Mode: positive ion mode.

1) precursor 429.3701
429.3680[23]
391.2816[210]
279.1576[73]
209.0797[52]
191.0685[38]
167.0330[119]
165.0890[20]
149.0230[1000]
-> Tentative composition C29H49O2+. A better scan would help confirm this. Some main peaks are unassigned, so the spectrum may be mixed. Observed at 502 s.

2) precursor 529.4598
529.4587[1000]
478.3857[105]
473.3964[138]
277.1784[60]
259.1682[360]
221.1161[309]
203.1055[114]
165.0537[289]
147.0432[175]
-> Neutral losses: C4H8 to 473.3964. Fragment formulas: 473.3964 C31H53O3+, 259.1682 C17H23O2+, 221.1161 C13H17O3+, 203.1055 C13H15O2+, 165.0537 C9H9O3+, 147.0432 C9H7O2+. [M+H]+ of C35H60O3; a weak lead is CCCCCCCCCCCCCCCCCCOC(=O)C=Cc1cc(C(C)(C)C)c(O)c(C(C)(C)C)c1 or something close to it. Confidence 0.67. Observed at 504 s.
Chance of each structure for C35H60O3 [M+H]+: CCCCCCCCCCCCCCCCCCOC(=O)C=Cc1cc(C(C)(C)C)c(O)c(C(C)(C)C)c1, p=0.67; something else, p=0.33

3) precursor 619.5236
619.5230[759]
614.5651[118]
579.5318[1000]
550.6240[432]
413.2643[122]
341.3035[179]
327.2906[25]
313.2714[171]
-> Assigned ions: 341.3035 C21H41O3+, 313.2714 C19H37O3+. Tentative composition C37H72NaO5+. Observed at 506 s.

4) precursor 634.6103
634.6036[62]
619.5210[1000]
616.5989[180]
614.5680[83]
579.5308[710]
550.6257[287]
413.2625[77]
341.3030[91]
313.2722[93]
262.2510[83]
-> Neutral losses: H2O to 616.5989. Main product ions: 616.5989 C41H78NO2+, 550.6257 C38H80N+. Tentative composition C41H80NO3+. Some main peaks are unassigned, so the spectrum may be mixed. Observed at 507 s.

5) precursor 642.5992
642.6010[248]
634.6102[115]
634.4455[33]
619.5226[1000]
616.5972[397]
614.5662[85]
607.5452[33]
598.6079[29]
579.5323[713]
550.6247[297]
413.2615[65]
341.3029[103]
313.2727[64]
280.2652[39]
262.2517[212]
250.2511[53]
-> Assigned ions: 579.5323 C37H71O4+, 341.3029 C21H41O3+, 313.2727 C19H37O3+, 262.2517 C18H32N+. Tentative composition C39H80NO5+. Observed at 507 s.

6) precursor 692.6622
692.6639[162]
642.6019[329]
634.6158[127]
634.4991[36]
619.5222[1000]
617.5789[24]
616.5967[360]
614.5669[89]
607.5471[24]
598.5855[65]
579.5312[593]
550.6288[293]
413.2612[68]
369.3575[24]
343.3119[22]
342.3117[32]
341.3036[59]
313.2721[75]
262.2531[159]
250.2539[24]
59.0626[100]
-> Reads as inorganic or metal-containing ion. Confidence 0.65. Observed at 507 s.

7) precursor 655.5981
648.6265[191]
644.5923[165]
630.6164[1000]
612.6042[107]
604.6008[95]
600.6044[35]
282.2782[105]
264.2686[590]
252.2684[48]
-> Reads as inorganic or metal-containing ion. Confidence 0.80. Observed at 509 s.

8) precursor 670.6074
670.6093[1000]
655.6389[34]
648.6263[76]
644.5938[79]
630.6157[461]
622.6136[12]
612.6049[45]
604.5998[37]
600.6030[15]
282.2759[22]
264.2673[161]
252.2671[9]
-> A weak lead: Cer 42:2;O2, C42H81NO3, [M+Na]+. Confidence 0.56. Observed at 509 s.

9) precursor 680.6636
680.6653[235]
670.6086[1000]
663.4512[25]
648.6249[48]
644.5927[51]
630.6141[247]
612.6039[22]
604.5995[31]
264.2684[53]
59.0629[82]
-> Reads as inorganic or metal-containing ion. Confidence 0.80. Observed at 509 s.

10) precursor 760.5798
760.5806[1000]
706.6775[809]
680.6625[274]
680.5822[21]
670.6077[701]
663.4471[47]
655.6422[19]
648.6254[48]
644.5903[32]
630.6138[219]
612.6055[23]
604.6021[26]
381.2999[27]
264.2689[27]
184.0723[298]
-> Tentative composition C42H83NO8P+. Observed at 510 s.

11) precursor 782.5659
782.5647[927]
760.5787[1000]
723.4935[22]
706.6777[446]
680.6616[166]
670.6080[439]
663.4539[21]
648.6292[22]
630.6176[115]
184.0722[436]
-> Main product ions: 630.6176 C42H80NO2+, 184.0722 C5H15NO4P+. Tentative composition C44H81NO8P+. Some main peaks are unassigned, so the spectrum may be mixed. Observed at 510 s.

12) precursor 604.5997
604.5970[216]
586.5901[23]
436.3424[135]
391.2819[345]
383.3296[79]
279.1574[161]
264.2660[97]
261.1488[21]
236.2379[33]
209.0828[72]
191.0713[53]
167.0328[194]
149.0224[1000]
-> Tentative composition C40H78NO2+. Some main peaks are unassigned, so the spectrum may be mixed. Observed at 512 s.

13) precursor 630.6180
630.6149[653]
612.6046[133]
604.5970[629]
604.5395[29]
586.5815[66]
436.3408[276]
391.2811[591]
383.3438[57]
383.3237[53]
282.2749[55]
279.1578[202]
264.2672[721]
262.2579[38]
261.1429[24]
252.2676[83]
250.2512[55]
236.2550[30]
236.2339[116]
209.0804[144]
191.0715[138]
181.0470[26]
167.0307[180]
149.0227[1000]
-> Tentative composition C42H80NO2+. A better scan would help confirm this. Some main peaks are unassigned, so the spectrum may be mixed. Observed at 512 s.

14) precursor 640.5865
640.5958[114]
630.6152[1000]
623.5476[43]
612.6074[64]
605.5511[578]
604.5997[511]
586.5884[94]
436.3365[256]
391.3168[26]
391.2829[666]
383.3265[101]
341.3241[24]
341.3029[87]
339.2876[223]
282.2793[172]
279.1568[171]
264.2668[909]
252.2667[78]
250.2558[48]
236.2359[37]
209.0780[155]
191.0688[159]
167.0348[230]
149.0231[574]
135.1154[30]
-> Neutral losses: H2O + NH3 to 605.5511. Peaks explained: 605.5511 C39H73O4+, 339.2876 C21H39O3+, 282.2793 C18H36NO+, 264.2668 C18H34N+. Composition C39H78NO5+; not identified further. Observed at 512 s.

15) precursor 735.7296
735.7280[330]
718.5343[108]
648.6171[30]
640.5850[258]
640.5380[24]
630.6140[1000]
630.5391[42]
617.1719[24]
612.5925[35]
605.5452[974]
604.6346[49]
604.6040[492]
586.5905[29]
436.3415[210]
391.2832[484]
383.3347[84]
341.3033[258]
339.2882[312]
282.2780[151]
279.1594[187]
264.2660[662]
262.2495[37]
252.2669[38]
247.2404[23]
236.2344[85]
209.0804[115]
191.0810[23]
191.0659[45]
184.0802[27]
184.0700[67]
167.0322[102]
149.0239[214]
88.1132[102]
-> Fragment formulas: 604.6040 C40H78NO2+, 341.3033 C21H41O3+, 339.2882 C21H39O3+. Tentative composition C47H95N2O3+. Observed at 512 s.

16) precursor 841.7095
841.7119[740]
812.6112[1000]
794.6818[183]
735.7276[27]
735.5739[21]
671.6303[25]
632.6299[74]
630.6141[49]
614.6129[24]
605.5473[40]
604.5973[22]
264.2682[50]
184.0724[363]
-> Fragments: 794.6818 C48H93NO5P+, 632.6299 C42H82NO2+, 264.2682 C18H34N+, 184.0724 C5H15NO4P+. Tentative composition C49H98N2O6P+. Observed at 513 s.

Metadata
Organism: Homo sapiens
This injection: material: plasma
Title: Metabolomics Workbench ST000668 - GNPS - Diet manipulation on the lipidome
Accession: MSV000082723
